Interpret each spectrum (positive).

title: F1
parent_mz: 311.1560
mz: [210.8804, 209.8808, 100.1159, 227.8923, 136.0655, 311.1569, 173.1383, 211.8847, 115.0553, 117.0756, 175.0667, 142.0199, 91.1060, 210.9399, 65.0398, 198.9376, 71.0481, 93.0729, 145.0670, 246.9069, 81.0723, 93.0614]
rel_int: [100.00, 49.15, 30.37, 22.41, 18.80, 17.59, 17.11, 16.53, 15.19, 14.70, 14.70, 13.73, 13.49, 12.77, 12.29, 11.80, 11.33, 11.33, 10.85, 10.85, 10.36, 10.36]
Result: By mass alone: 115.0553 C9H7+. Elutes at 89 s.

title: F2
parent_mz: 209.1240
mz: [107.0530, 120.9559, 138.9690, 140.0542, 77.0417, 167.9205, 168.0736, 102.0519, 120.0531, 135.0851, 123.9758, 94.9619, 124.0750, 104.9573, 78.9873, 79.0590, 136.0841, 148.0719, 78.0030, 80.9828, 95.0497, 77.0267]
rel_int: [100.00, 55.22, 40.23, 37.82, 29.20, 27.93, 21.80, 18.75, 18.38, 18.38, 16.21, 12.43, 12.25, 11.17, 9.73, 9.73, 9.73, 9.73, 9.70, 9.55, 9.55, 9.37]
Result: No annotation. Elutes at 92 s.

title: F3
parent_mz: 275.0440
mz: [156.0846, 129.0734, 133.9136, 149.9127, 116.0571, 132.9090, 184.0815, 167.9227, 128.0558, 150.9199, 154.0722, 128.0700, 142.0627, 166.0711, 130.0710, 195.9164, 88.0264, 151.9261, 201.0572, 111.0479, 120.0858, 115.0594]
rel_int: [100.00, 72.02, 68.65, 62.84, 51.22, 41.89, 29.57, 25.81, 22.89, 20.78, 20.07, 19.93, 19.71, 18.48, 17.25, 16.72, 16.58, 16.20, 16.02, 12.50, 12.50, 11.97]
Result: Not annotated. Elutes at 97 s.

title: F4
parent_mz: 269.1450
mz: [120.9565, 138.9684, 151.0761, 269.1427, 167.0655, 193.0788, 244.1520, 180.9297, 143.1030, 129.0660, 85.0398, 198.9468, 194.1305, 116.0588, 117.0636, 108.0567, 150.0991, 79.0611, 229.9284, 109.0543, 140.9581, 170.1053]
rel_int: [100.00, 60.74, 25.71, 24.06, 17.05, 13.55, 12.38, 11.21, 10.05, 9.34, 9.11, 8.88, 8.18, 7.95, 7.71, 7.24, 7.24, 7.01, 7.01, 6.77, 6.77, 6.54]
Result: By mass alone: 85.0398 C3H5N2O+. Elutes at 100 s.

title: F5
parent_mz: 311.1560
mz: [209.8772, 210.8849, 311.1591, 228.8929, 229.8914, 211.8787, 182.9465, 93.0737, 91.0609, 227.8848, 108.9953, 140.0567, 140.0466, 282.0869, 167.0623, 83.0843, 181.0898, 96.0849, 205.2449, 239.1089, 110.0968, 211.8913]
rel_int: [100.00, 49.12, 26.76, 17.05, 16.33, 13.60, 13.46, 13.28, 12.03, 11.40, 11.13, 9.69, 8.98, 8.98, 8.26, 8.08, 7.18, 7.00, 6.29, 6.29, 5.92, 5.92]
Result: By mass alone: 140.0466 C5H6N3O2+, 110.0968 C7H12N+. Elutes at 100 s.

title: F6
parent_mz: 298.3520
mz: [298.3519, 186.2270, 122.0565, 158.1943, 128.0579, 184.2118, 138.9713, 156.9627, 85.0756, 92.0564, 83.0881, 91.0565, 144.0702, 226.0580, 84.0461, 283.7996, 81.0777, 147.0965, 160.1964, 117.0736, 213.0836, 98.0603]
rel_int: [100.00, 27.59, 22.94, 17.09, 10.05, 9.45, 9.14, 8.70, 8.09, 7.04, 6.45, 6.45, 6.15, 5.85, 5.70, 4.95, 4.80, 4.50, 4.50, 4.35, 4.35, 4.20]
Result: Unknown. Elutes at 102 s.

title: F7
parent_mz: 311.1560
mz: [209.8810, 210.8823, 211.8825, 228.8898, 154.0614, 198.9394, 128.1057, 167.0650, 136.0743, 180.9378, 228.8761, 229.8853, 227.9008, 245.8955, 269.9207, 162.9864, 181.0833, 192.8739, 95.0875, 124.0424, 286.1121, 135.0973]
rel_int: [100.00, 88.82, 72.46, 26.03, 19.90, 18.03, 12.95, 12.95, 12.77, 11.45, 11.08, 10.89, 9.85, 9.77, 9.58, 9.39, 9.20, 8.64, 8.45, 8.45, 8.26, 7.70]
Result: Unassigned. Elutes at 103 s.

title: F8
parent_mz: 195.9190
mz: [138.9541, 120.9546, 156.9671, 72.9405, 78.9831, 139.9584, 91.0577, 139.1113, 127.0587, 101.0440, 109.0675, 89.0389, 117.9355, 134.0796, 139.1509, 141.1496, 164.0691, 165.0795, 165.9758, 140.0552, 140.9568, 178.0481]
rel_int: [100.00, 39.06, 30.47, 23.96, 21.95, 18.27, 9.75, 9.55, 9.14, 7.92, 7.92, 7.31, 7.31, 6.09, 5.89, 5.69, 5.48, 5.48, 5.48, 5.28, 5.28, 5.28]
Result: Likely inorganic or metal-containing ion. A better scan would help confirm this. Estimated probability 0.78. Elutes at 104 s.

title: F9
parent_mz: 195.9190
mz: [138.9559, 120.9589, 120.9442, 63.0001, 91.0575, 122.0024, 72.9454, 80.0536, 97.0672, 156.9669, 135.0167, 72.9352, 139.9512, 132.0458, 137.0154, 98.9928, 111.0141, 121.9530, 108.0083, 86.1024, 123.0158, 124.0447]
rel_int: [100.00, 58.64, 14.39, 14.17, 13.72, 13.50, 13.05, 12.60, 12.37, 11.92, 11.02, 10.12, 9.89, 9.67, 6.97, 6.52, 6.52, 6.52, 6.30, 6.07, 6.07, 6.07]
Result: Likely inorganic or metal-containing ion. A better scan would help confirm this. Estimated probability 0.78. Elutes at 105 s.

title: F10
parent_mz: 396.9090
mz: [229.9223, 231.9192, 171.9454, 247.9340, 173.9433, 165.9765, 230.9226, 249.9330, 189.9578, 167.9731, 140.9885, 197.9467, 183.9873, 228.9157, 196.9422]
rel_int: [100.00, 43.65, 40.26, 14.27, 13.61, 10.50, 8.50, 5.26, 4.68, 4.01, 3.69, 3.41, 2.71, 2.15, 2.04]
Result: Likely inorganic or metal-containing ion. Estimated probability 0.80. Elutes at 105 s.

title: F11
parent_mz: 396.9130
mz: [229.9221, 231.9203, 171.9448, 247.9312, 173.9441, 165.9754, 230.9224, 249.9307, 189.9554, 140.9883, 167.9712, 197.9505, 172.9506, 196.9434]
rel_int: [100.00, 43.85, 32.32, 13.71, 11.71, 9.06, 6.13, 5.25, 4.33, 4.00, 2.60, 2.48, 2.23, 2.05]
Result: Likely inorganic or metal-containing ion. Estimated probability 0.80. Elutes at 107 s.

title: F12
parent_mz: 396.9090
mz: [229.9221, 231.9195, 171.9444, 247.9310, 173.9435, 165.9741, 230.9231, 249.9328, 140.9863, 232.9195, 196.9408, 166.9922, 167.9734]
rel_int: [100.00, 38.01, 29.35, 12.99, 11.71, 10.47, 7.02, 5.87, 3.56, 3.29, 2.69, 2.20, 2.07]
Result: Likely inorganic or metal-containing ion. Estimated probability 0.80. Elutes at 108 s.

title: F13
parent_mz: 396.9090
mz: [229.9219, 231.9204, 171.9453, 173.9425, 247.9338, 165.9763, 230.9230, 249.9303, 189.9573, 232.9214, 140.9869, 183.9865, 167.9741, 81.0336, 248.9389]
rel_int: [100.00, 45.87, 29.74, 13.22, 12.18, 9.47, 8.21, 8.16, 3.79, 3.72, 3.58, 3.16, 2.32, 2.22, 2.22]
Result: Likely inorganic or metal-containing ion. Estimated probability 0.80. Elutes at 108 s.

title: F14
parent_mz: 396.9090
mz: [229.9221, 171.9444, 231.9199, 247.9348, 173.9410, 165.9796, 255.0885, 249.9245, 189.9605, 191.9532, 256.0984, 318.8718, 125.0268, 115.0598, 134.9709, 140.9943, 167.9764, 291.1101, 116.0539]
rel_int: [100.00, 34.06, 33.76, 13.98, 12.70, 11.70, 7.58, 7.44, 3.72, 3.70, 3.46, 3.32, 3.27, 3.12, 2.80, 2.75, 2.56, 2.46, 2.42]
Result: Likely inorganic or metal-containing ion. Estimated probability 0.80. Elutes at 109 s.

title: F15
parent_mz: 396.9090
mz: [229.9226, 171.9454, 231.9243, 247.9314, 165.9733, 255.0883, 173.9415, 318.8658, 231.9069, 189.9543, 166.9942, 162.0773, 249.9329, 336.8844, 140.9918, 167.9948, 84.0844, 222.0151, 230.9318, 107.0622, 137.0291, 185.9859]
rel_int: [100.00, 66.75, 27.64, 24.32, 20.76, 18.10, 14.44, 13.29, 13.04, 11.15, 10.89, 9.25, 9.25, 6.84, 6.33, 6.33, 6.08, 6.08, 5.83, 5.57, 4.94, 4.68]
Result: Likely inorganic or metal-containing ion. A better scan would help confirm this. Estimated probability 0.78. Elutes at 110 s.

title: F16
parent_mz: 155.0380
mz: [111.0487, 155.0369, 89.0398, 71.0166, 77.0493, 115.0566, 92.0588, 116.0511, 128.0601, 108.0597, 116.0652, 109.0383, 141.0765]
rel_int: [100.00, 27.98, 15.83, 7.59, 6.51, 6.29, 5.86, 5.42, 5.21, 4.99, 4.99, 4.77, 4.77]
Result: Precursor loses CO2 to 111.0487. By mass alone: 89.0398 C7H5+. Elutes at 110 s.

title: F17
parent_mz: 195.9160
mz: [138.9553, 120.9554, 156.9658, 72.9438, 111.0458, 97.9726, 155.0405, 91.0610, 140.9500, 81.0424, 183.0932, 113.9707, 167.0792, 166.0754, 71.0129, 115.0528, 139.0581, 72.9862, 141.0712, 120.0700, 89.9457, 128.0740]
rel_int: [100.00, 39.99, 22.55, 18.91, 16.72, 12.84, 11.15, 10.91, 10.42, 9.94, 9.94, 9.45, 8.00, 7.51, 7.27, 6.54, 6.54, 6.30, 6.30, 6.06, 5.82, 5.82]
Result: Likely inorganic or metal-containing ion. A better scan would help confirm this. Estimated probability 0.78. Elutes at 114 s.

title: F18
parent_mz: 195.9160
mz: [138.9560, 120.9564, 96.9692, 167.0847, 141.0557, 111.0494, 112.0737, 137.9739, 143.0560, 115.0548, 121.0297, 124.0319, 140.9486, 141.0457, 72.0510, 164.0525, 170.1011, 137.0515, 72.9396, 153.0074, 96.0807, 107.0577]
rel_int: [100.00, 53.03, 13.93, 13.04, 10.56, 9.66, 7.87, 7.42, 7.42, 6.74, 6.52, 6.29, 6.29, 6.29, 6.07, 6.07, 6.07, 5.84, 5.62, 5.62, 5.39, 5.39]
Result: Likely inorganic or metal-containing ion. A better scan would help confirm this. Estimated probability 0.78. Elutes at 115 s.

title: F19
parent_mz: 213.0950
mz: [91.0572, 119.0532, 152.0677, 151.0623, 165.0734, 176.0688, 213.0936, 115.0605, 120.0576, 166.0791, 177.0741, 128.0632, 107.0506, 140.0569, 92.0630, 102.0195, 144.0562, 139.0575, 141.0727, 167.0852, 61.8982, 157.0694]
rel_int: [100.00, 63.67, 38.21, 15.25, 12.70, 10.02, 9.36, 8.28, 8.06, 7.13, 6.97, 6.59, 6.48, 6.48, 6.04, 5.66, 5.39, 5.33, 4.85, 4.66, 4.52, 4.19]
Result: By mass alone: 107.0506 C7H7O+, 102.0195 C3H4NO3+. Elutes at 120 s.

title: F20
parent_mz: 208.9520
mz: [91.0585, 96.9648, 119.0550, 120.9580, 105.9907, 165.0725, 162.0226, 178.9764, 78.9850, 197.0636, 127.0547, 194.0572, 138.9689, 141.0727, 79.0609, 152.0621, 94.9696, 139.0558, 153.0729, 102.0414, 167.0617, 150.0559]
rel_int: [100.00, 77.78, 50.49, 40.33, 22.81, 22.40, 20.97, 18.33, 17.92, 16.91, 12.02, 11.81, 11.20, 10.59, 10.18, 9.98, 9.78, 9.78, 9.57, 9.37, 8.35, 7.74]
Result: Unknown. Elutes at 121 s.

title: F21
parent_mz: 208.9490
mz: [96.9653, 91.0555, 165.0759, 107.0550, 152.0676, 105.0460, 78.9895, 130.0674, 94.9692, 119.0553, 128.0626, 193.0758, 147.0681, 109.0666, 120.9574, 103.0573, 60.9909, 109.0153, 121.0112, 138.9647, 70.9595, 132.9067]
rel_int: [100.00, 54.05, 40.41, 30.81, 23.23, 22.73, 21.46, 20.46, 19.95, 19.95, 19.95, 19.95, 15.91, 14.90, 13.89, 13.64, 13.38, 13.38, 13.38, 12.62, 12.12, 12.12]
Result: Likely inorganic or metal-containing ion. A better scan would help confirm this. Estimated probability 0.78. Elutes at 122 s.

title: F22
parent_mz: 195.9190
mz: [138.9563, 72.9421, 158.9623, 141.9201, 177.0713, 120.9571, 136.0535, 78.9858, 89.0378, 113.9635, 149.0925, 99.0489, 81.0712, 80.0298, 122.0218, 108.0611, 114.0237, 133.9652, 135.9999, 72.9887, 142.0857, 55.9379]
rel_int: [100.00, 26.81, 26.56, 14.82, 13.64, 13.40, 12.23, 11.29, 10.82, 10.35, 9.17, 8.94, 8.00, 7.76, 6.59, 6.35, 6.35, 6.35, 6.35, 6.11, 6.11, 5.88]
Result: Likely inorganic or metal-containing ion. A better scan would help confirm this. Estimated probability 0.78. Elutes at 124 s.

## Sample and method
Organism or sample type: Rhizoctonia solani
Acquired on: Xevo G2 Q-Tof
Preparation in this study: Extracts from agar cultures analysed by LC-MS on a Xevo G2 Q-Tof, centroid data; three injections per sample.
Project: Cocultivos B. velezensis contra patogenos B. glumae, G. graminis y R. solani
Repository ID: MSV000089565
